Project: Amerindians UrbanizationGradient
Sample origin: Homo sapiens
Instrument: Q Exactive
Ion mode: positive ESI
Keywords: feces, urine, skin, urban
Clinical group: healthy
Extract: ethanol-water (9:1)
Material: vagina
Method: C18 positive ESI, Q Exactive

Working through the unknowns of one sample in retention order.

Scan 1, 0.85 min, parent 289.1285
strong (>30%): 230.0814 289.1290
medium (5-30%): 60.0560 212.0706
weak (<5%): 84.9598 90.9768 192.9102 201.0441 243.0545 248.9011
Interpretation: Tentative composition C14H17N4O3+.
Assigned peaks: 289.1290 C14H17N4O3+ (precursor) | 230.0814 C13H12NO3+ (CH5N3 lost) | 212.0706 C13H10NO2+ (CH7N3O lost)

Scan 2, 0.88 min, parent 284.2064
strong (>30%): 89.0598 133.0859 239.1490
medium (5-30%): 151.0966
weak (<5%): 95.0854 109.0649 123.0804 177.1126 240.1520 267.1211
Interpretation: Tentatively 3,6,9,12,15-Pentaoxaheptadecan-1-ol, CCOCCOCCOCCOCCOCCO (C12H26O6, [M+NH4]+).
Assigned peaks: 239.1490 C10H23O6+ (C2H7N lost) | 151.0966 C6H15O4+ | 89.0598 C4H9O2+
Structure candidates for C12H26O6 [M+NH4]+, most likely first: 0.52 3,6,9,12,15-Pentaoxaheptadecan-1-ol, CCOCCOCCOCCOCCOCCO | 0.48 other

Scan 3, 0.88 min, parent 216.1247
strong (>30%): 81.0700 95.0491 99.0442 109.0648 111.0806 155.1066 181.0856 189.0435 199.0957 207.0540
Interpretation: Low-mass fragments fit 81.0700 C6H9+.

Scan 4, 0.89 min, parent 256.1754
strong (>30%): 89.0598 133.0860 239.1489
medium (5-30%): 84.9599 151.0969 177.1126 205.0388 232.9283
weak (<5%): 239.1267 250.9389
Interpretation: Likely pentaethylene glycol, OCCOCCOCCOCCOCCO (C10H22O6, [M+NH4]+).
Assigned peaks: 239.1489 C10H23O6+ (NH3 lost) | 177.1126 C8H17O4+ (*CCOCCOCCOCCO) | 151.0969 C6H15O4+ (*OCCOCCOCCO) | 89.0598 C4H9O2+ (*CCOCCO)
Structure candidates for C10H22O6 [M+NH4]+, most likely first: 0.88 pentaethylene glycol, OCCOCCOCCOCCOCCO | 0.12 other

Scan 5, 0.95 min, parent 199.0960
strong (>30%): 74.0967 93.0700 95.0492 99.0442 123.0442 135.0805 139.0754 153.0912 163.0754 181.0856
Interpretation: Tentative composition C10H15O4+. A better scan would help confirm this.
Assigned peaks: 181.0856 C10H13O3+ (H2O lost) | 163.0754 C10H11O2+ (2 H2O lost) | 153.0912 C9H13O2+ (CH2O2 lost) | 139.0754 C8H11O2+ (C2H4O2 lost) | 123.0442 C7H7O2+ (C3H8O2 lost) | 99.0442 C5H7O2+ | 95.0492 C6H7O+ | 93.0700 C7H9+

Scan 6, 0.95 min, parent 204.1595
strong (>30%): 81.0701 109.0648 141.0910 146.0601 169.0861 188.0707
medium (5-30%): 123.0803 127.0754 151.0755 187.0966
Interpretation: Ion C10H22NO3+, likely [M+NH4]+ of C10H18O3; structure open. Much of the strong signal is not assigned to this ion.

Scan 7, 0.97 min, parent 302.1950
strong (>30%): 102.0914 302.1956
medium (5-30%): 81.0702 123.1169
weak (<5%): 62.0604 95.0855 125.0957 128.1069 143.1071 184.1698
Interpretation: Tentatively CC1(C)CC(OC(=O)CCC(=O)O)CC(C)(C)N1CCO (C15H27NO5, [M+H]+).
Assigned peaks: 302.1956 C15H28NO5+ (precursor) | 123.1169 C9H15+ | 102.0914 C5H12NO+ | 81.0702 C6H9+ | 62.0604 C2H8NO+
Structure candidates for C15H27NO5 [M+H]+, most likely first: 0.64 CC1(C)CC(OC(=O)CCC(=O)O)CC(C)(C)N1CCO | 0.05 CC1(C)CC(O)CC(C)(C)N1CCOC(=O)CCC(=O)O | 0.04 CCON1C(C)(C)CC(OC(=O)CCC(=O)O)CC1(C)C | 0.03 CC(O)N1C(C)(C)CC(OC(=O)CCC(=O)O)CC1(C)C | 0.24 other

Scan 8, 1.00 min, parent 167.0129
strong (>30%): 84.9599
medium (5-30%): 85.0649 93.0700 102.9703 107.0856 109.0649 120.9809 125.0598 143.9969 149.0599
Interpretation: Probably not a sample metabolite as such: calcium adduct ion, CaC5H7N2O2+. A better scan would help confirm this.

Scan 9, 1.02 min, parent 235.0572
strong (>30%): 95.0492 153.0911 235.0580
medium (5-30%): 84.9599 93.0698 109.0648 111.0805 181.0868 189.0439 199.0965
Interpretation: Tentative composition C10H12NaO5+.

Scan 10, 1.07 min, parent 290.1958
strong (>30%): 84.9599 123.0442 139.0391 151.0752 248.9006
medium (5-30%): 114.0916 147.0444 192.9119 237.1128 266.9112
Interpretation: Low-mass fragments fit 114.0916 C6H12NO+.

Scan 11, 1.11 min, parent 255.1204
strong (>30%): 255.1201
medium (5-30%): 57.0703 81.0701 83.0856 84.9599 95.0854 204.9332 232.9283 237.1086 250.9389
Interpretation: The ion is C11H20NaO5+. A better scan would help confirm this.

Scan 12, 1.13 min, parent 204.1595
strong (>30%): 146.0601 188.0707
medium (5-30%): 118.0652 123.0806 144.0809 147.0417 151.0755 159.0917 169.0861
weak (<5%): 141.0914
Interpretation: Tentative composition C10H22NO3+. A better scan would help confirm this. Much of the strong signal is not assigned to this ion.

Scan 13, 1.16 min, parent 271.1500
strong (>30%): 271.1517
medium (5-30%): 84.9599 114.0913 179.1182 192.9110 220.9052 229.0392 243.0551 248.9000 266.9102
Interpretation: Tentative composition C12H24NaO5+. A better scan would help confirm this.

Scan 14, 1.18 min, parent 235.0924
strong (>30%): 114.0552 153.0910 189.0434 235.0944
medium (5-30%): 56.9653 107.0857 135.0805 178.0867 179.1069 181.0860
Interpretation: Ion C11H16NaO4+, likely [M+Na]+ of C11H16O4; structure open.
Assigned peaks: 235.0944 C11H16NaO4+ (precursor) | 181.0860 C10H13O3+ (CH3NaO lost) | 153.0910 C9H13O2+ (C2H3NaO2 lost) | 107.0857 C8H11+

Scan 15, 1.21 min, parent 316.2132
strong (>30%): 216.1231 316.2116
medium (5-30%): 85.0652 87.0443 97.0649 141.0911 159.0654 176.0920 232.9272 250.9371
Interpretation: Tentatively COC(=O)CCC(=O)OCCN1C(C)(C)CC(O)CC1(C)C (C16H29NO5, [M+H]+).
Assigned peaks: 316.2116 C16H30NO5+ (precursor) | 216.1231 C10H18NO4+ | 176.0920 C7H14NO4+ | 159.0654 C7H11O4+ | 141.0911 C8H13O2+ | 97.0649 C6H9O+ | 87.0443 C4H7O2+ | 85.0652 C5H9O+
Structure candidates for C16H29NO5 [M+H]+, most likely first: 0.60 COC(=O)CCC(=O)OCCN1C(C)(C)CC(O)CC1(C)C | 0.06 C=C(CC(=O)OC)OOCCN1C(C)(C)CC(O)CC1(C)C | 0.03 COC(=O)CCC(=O)OCCN1C(C)(C)CCC(O)C1(C)C | 0.31 other
